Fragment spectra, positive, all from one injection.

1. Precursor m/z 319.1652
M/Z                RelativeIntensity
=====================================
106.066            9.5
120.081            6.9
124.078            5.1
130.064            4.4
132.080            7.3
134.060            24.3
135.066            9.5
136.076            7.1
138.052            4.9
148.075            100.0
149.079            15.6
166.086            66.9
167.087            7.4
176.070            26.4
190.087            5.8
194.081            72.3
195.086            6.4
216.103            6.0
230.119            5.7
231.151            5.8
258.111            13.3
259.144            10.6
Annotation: Likely formula C17H22N2O4 ([M+H]+, ion C17H23N2O4+). Retention 288 s.
Assigned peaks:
106.066 = C7H8N+
120.081 = C8H10N+ (loss of C9H13NO4)
130.064 = C9H8N+ (loss of C8H15NO4)
132.080 = C9H10N+ (loss of C8H13NO4)
134.060 = C8H8NO+ (loss of C9H15NO3)
136.076 = C8H10NO+ (loss of C9H13NO3)
148.075 = C9H10NO+ (loss of C8H13NO3)
166.086 = C9H12NO2+ (loss of C8H11NO2)
176.070 = C10H10NO2+ (loss of C7H13NO2)
194.081 = C10H12NO3+ (loss of C7H11NO)
258.111 = C15H16NO3+ (loss of C2H7NO)
259.144 = C15H19N2O2+ (loss of C2H4O2)

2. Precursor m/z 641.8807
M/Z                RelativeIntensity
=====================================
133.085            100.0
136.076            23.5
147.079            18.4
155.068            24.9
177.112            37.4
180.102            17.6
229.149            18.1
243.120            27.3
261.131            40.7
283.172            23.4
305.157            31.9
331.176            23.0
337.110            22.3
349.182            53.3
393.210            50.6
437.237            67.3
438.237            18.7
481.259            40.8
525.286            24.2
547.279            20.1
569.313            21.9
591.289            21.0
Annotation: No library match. No confident formula. Fragments with one fitting formula: 136.076 C8H10NO+. Retention 294 s.

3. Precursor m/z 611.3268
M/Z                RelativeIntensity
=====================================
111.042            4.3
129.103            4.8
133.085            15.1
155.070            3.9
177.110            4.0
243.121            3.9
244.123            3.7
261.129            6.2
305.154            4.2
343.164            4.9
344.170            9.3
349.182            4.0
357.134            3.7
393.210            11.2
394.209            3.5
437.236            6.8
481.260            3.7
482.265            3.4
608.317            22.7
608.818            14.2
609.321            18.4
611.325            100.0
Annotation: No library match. No confident formula. Fragments with one fitting formula: 155.070 C8H11O3+, 129.103 C6H13N2O+. Retention 287 s.

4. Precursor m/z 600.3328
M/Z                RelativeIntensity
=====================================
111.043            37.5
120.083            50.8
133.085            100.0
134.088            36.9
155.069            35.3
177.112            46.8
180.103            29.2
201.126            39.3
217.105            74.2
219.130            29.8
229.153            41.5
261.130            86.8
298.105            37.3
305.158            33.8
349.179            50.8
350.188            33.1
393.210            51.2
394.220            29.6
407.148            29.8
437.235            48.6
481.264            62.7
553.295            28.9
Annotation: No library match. No confident formula. Retention 285 s.

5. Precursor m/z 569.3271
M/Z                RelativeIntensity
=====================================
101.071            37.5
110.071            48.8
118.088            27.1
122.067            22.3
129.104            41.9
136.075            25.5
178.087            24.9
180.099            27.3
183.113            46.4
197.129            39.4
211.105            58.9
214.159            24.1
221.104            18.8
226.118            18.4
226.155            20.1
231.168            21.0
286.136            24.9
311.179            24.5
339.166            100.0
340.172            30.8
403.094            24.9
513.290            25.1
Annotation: Likely formula C26H44N6O8 ([M+H]+, ion C26H45N6O8+). A better scan would help confirm this. Retention 266 s.
Candidates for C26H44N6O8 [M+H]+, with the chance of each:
CCC(C)C(NC(=O)C(CCC(N)=O)NC(=O)C(NC(=O)C1CCC(=O)N1)C(C)C)C(=O)NC(C(=O)O)C(C)C (in silico): 0.07
CC(C)CC(NC(=O)C(CCC(N)=O)NC(=O)C(NC(=O)C1CCC(=O)N1)C(C)C)C(=O)NC(C(=O)O)C(C)C (in silico): 0.03
something else: 0.90
Assigned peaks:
101.071 = C4H9N2O+
110.071 = C5H8N3+
136.075 = C8H10NO+
178.087 = C10H12NO2+
183.113 = C9H15N2O2+
214.159 = C15H20N+
221.104 = C12H15NO3+•
226.118 = C10H16N3O3+
226.155 = C11H20N3O2+
339.166 = C15H23N4O5+
513.290 = C24H41N4O8+ (loss of C2H4N2)

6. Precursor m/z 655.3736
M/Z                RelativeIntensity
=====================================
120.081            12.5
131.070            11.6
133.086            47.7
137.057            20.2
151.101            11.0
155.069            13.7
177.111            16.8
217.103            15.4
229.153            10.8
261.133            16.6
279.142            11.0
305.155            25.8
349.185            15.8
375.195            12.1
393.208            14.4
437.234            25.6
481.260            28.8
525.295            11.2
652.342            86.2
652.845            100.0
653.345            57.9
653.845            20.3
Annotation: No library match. No confident formula. Fragments with one fitting formula: 133.086 C6H13O3+, 131.070 C6H11O3+, 120.081 C8H10N+. Retention 292 s.

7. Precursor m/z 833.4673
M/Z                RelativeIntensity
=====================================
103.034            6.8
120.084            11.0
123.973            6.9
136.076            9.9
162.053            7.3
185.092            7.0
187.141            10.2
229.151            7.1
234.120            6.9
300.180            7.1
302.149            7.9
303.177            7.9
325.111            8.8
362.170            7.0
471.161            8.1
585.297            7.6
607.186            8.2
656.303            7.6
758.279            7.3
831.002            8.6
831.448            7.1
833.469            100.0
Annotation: Ion formula probably C36H74NaO19+. This ion alone may not settle the call. Retention 276 s.

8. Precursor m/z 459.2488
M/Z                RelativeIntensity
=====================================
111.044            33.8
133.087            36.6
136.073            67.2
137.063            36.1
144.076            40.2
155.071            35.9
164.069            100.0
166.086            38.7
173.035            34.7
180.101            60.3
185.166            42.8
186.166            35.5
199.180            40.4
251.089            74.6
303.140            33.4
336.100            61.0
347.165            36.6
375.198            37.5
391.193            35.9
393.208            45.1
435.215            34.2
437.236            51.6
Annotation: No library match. No confident formula. Fragments with one fitting formula: 111.044 C6H7O2+. Retention 279 s.

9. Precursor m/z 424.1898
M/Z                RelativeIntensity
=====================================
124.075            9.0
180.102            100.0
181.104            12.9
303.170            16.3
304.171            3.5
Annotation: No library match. Candidate ion formulas, none certain: C20H30N3O5S+, score 0.19. Fragments with one fitting formula: 124.075 C7H10NO+. Retention 265 s.

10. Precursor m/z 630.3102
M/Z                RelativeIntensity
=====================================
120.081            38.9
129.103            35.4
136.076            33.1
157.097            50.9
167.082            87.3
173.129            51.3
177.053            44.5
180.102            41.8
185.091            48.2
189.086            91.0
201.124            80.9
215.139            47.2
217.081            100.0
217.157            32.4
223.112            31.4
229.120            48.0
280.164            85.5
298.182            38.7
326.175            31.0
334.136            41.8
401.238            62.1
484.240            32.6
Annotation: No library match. No confident formula. Fragments with one fitting formula: 129.103 C6H13N2O+, 120.081 C8H10N+. Retention 267 s.

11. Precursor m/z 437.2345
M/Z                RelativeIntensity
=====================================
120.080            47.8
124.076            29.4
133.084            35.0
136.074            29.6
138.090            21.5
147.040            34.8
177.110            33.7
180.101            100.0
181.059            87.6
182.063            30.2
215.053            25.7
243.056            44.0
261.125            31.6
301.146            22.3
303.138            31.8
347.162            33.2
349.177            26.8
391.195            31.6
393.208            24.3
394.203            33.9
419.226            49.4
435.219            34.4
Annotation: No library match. No confident formula. Fragments with one fitting formula: 124.076 C7H10NO+, 120.080 C8H10N+. Retention 274 s.

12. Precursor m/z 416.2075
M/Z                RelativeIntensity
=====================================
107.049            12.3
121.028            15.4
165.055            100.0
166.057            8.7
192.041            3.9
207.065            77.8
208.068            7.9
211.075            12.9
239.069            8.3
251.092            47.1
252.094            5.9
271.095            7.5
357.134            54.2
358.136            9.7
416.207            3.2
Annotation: Ion formula probably C23H30NO6+. Retention 267 s.
Assigned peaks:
107.049 = C7H7O+
121.028 = C7H5O2+
165.055 = C9H9O3+
207.065 = C11H11O4+
211.075 = C14H11O2+
239.069 = C15H11O3+ (loss of C8H19NO3)
251.092 = C13H15O5+ (loss of C10H15NO)
271.095 = C16H15O4+ (loss of C7H15NO2)
357.134 = C20H21O6+ (loss of C3H9N)
416.207 = C23H30NO6+ precursor

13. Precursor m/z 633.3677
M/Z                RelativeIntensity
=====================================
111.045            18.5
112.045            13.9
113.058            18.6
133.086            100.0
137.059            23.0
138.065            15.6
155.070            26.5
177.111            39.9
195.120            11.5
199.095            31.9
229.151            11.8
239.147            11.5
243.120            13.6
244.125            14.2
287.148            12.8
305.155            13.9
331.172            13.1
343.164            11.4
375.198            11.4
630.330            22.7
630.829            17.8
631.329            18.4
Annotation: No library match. No confident formula. Fragments with one fitting formula: 155.070 C8H11O3+, 133.086 C6H13O3+. Retention 293 s.

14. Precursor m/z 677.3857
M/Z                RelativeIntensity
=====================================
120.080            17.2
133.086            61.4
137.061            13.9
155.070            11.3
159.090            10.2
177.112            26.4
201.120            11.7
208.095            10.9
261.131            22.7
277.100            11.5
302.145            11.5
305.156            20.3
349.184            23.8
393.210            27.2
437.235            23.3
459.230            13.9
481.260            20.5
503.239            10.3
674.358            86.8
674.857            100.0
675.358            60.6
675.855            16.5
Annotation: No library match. No confident formula. Fragments with one fitting formula: 155.070 C8H11O3+, 133.086 C6H13O3+, 120.080 C8H10N+. Retention 295 s.

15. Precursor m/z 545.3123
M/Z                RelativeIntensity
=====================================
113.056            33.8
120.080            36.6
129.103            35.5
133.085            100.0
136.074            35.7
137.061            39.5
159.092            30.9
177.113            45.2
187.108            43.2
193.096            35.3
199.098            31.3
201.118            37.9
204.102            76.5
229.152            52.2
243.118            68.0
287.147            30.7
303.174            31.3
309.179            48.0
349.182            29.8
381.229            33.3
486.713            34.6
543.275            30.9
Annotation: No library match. No confident formula. Fragments with one fitting formula: 129.103 C6H13N2O+, 120.080 C8H10N+. Retention 277 s.

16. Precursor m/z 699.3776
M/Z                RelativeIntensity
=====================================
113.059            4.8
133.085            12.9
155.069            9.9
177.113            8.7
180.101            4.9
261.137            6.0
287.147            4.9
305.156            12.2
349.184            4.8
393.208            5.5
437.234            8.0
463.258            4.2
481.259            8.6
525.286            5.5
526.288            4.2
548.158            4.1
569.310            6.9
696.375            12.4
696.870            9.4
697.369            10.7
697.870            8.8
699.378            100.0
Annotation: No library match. No confident formula. Retention 295 s.

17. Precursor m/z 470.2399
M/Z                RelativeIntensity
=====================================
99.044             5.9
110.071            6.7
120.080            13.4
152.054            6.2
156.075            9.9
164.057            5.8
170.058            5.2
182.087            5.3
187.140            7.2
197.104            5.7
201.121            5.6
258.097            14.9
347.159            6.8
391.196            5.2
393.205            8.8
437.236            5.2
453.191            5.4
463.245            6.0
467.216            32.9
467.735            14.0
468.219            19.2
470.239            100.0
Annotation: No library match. No confident formula. Fragments with one fitting formula: 156.075 C6H10N3O2+, 120.080 C8H10N+. Retention 279 s.

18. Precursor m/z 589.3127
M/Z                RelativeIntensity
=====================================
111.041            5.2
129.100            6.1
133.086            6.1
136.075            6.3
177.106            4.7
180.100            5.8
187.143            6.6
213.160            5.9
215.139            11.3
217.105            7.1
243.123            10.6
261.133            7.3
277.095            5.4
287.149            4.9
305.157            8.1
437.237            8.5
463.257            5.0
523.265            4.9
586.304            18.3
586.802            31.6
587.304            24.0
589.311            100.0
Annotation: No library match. No confident formula. Fragments with one fitting formula: 136.075 C8H10NO+, 133.086 C6H13O3+. Retention 283 s.

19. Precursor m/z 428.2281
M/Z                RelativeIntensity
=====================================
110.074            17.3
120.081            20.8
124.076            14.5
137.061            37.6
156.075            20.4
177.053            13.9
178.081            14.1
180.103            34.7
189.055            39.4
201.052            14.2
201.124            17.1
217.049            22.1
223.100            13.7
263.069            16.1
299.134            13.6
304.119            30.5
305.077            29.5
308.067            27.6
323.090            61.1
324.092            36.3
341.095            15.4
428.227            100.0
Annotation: Ion formula probably C21H34NO8+. This spectrum alone may not be enough to confirm it. Much of the strong signal is not assigned to this ion. Retention 276 s.

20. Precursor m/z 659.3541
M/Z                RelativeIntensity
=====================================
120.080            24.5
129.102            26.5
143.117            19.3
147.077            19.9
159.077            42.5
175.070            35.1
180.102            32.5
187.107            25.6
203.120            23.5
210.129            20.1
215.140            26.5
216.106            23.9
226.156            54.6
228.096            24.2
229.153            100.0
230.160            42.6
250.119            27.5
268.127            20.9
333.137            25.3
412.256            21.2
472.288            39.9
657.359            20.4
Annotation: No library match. No confident formula. Fragments with one fitting formula: 129.102 C6H13N2O+, 120.080 C8H10N+. Retention 268 s.

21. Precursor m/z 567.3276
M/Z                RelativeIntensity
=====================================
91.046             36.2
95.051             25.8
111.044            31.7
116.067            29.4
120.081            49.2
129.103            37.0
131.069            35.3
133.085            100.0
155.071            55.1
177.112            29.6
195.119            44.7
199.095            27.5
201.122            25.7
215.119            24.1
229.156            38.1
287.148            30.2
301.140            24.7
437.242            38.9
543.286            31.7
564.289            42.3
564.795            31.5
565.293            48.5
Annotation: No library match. No confident formula. Fragments with one fitting formula: 155.071 C8H11O3+, 129.103 C6H13N2O+, 120.081 C8H10N+, 111.044 C6H7O2+. Retention 282 s.

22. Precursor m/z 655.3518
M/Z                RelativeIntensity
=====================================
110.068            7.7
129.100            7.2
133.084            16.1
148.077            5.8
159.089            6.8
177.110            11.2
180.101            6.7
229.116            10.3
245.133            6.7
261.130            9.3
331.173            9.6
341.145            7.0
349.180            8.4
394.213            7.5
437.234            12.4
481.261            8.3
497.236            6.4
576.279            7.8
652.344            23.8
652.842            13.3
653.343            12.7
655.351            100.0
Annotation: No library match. No confident formula. Retention 289 s.

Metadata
Listed for the study as a whole: Homo sapiens, Rattus norvegicus
Acquired on: maXis
Preparation in this study: Stool extracts, C18 reversed-phase UHPLC, Bruker maXis Impact QTOF, positive polarity LC-MS/MS.
Material: stool
Method: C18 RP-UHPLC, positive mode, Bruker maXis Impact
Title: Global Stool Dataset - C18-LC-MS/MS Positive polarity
